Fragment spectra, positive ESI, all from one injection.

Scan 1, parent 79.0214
50.916 17
54.458 14
57.457 13
61.011 21 C2H5S+ loss of H2O
63.998 100
72.634 13
79.022 62 precursor
Result: [M+H]+ of C2H6OS; best candidate, uncertain: Dimethyl sulfoxide, C[S+](C)[O-]. (p = 0.67). Retention 1069 s. Collision energy 35.
Structure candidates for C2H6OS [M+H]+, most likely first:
  Dimethyl sulfoxide, C[S+](C)[O-]: 0.67
  2-Mercaptoethanol, OCCS: 0.16
  other: 0.17

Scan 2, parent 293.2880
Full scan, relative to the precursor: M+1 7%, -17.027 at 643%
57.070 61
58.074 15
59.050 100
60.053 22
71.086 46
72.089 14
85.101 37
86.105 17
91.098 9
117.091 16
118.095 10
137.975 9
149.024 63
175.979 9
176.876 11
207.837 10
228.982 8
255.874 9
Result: C16H38NO3+; most likely C16H34O3 as [M+NH4]+. No structure assigned. What was isolated is the M+1 isotope of that ion. (p = 0.89). Retention 1070 s. Collision energy 35.

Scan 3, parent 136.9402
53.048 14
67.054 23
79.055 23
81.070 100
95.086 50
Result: No confident formula. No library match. The spectrum may be mixed. Retention 1071 s. Collision energy 35.

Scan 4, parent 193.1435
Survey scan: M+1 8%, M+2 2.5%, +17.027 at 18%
53.664 4
59.050 100 C3H7O+
64.991 5
137.480 4
154.784 5
173.546 17
175.037 4
Result: C9H21O4+; most likely C9H20O4 as [M+H]+. No structure assigned. (p = 0.72). Retention 1072 s. Collision energy 35.

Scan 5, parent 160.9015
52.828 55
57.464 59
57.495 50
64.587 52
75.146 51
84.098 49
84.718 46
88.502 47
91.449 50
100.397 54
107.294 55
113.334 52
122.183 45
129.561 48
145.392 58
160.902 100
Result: Likely inorganic or metal-containing ion. This scan alone may not settle the call. (p = 0.78). Retention 1072 s. Collision energy 35.

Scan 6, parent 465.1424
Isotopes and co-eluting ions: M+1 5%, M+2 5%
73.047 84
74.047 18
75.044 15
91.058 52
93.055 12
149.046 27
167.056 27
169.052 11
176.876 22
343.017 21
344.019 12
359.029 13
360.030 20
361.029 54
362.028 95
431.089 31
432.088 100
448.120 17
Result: Likely metal adduct ion. (p = 0.81). Retention 1072 s. Collision energy 35.

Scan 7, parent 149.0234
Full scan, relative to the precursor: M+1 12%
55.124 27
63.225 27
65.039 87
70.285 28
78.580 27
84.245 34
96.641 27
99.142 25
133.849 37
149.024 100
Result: Ion formula C8H5O3+; adduct and structure open. This scan alone may not settle the call. Some main peaks are unassigned, so the spectrum may be mixed. Retention 1072 s. Collision energy 35.

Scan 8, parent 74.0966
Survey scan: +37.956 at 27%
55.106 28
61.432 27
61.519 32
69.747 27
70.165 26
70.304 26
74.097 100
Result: Ion formula C4H12N+; adduct and structure open. This scan alone may not settle the call. Some main peaks are unassigned, so the spectrum may be mixed. Retention 1072 s. Collision energy 35.

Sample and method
Organism: Vibrio cholerae
Instrument: Thermo Fusion Orbitrap
Study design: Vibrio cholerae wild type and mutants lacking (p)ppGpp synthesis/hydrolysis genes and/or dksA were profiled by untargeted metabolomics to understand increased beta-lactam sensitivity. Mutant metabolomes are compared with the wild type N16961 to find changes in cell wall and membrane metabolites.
Method: hilic pos
Strain: N16961 background
Material: bacterial cells
Sample: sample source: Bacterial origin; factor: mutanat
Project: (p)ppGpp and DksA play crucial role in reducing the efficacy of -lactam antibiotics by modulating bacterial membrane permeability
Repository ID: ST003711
